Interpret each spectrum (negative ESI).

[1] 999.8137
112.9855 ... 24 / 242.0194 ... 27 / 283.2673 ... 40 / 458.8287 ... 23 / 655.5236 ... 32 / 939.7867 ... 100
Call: Best ion formula, uncertain: C57H112N2O9P-. This scan alone may not settle the call. Elutes at 16.1 min. Energy setting: 25.

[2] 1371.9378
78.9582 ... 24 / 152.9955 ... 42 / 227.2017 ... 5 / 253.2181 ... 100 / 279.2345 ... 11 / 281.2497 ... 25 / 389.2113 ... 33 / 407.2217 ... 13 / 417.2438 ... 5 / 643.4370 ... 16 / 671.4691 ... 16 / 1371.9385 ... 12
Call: Best ion formula, uncertain: C75H137O17P2-. Elutes at 16.1 min. Energy setting: 25.
Annotated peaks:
  152.9955 C3H6O5P-
  227.2017 C14H27O2-
  253.2181 C16H29O2-
  279.2345 C18H31O2-
  281.2497 C18H33O2-
  389.2113 C19H34O6P-
  407.2217 C19H36O7P-
  417.2438 C28H33O3-
  1371.9385 precursor

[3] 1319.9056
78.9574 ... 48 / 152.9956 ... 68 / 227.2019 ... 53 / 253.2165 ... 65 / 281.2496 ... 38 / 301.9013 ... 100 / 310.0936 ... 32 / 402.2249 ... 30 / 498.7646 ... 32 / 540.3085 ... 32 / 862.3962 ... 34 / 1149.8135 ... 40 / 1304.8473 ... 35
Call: Best ion formula, uncertain: C71H133O17P2-. This scan alone may not settle the call. Elutes at 16.0 min. Energy setting: 25.

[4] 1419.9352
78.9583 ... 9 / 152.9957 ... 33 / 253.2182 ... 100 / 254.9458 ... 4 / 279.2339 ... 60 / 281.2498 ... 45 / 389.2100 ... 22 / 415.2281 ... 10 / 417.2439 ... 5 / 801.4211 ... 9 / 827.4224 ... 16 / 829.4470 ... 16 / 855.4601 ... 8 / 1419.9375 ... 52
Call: A weak lead: CL 68:5, C77H140O17P2, [M+Na-2H]-. This ion alone may not settle the call. Elutes at 16.1 min. Energy setting: 25.
Annotated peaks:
  78.9583 O3P-
  253.2182 C16H29O2-
  254.9458 C3H6NaO8P2-
  279.2339 C18H31O2-
  281.2498 C18H33O2-
  415.2281 C28H31O3-
  417.2439 C28H33O3-
  1419.9375 precursor

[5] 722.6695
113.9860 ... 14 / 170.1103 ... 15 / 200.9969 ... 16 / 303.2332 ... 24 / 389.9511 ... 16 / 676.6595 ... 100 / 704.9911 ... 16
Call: Best ion formula, uncertain: C45H88NO5-. Elutes at 16.0 min. Energy setting: 25.

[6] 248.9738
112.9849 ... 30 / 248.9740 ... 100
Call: Likely inorganic or metal-containing ion. This scan alone may not settle the call. Elutes at 16.0 min. Energy setting: 25.

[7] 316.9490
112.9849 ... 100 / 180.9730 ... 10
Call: Probably not a sample metabolite as such: salt cluster ion, C5HO6F6Na2-. Elutes at 16.1 min. Energy setting: 25.

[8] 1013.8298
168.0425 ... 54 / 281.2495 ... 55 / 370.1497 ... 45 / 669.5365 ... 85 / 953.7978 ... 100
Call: C58H114N2O9P-; most likely C57H113N2O7P as [M+HCOO]-. No structure assigned. Class: Sphingolipids. This scan alone may not settle the call. Elutes at 16.1 min. Energy setting: 25.
Annotated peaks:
  168.0425 C8H8O4-•
  281.2495 C18H33O2-
  669.5365 C38H74N2O5P-
  953.7978 C57H110O8P- (CH4N2O lost)
Structure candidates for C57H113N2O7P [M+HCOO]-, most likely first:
  CCCCCCCCCCCCCC=CC(OC(=O)CCCCCCCCCCCCCCCCC)C(COP(=O)([O-])OCC[N+](C)(C)C)NC(=O)CCCCCCCCCCCCCCC, p=0.19
  CCCCCCCCCCCC=CC(OC(=O)CCCCCCCCCCCCCCCCC)C(COP(=O)([O-])OCC[N+](C)(C)C)NC(=O)CCCCCCCCCCCCCCCCC, p=0.09
  CCCCCCCCCCCCC=CC(OC(=O)CCCCCCCCCCCCCCCCC)C(COP(=O)([O-])OCC[N+](C)(C)C)NC(=O)CCCCCCCCCCCCCCCC, p=0.03
  none of these, p=0.69

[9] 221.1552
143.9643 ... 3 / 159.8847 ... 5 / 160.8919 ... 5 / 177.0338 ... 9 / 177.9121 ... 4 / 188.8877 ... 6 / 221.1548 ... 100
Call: Composition C14H21O2-; not identified further. Possibly formed in the source. Elutes at 16.1 min. Energy setting: 25.

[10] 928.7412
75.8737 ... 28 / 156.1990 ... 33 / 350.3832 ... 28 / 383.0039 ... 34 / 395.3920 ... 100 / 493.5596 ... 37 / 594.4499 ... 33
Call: Best ion formula, uncertain: C53H103NO9P-. Elutes at 16.1 min. Energy setting: 25.

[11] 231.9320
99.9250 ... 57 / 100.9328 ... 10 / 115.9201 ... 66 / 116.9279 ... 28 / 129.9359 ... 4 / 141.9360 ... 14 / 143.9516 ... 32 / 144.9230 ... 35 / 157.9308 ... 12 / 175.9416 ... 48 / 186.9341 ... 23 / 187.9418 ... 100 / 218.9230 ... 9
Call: Likely inorganic or metal-containing ion. Elutes at 16.0 min. Energy setting: 25.

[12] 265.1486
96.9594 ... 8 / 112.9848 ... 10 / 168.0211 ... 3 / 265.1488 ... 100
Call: Best ion formula, uncertain: C12H25O4S-. This scan alone may not settle the call. Elutes at 16.0 min. Energy setting: 25.

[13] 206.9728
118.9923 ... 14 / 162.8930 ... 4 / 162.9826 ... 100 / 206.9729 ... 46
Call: Likely inorganic or metal-containing ion. Elutes at 16.0 min. Energy setting: 25.

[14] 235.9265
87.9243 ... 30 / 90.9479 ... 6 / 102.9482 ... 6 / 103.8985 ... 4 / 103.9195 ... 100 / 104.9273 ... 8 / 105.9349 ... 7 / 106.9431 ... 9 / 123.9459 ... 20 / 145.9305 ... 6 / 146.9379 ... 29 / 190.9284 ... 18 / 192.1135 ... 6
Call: Likely inorganic or metal-containing ion. Elutes at 16.1 min. Energy setting: 25.

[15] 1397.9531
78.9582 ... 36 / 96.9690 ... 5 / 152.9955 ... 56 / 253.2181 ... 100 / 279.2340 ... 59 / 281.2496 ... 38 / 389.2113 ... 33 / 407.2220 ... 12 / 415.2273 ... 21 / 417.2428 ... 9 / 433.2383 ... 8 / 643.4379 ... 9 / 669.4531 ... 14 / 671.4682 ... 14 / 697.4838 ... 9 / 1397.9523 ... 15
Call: A weak lead: CL 68:5, C77H140O17P2, [M-H]-. This scan alone may not settle the call. Elutes at 16.1 min. Energy setting: 25.
Annotated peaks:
  96.9690 H2O4P-
  152.9955 C3H6O5P-
  253.2181 C16H29O2-
  279.2340 C18H31O2-
  281.2496 C18H33O2-
  389.2113 C19H34O6P-
  407.2220 C19H36O7P-
  415.2273 C21H36O6P-
  417.2428 C21H38O6P-
  433.2383 C21H38O7P-
  1397.9523 precursor

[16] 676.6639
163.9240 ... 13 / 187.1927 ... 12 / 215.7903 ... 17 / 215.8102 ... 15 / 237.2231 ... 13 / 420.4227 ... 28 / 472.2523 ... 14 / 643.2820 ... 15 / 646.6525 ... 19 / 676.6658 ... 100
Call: Likely the lipid Cer 44:1;O2 (C44H87NO3, [M-H]-). Elutes at 16.0 min. Energy setting: 25.

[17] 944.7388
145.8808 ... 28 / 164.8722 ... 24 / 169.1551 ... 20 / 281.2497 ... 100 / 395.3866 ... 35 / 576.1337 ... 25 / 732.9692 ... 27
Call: Composition C53H103NO10P-; not identified further. This scan alone may not settle the call. Elutes at 16.0 min. Energy setting: 25.

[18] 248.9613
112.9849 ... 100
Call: Likely inorganic or metal-containing ion. The spectrum may be mixed. Elutes at 16.0 min. Energy setting: 25.

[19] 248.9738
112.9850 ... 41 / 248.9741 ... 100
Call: Likely inorganic or metal-containing ion. Elutes at 16.1 min. Energy setting: 25.

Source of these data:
Species: Homo sapiens
Mass spectrometer: ABI Sciex 6600 TripleTOF
Preparation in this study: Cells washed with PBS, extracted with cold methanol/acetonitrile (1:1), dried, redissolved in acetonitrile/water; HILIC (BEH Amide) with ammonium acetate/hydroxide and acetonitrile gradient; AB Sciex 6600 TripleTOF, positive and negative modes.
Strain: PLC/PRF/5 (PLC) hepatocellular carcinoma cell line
Material: Cultured cells
Genotype: circLARP2 knockout
This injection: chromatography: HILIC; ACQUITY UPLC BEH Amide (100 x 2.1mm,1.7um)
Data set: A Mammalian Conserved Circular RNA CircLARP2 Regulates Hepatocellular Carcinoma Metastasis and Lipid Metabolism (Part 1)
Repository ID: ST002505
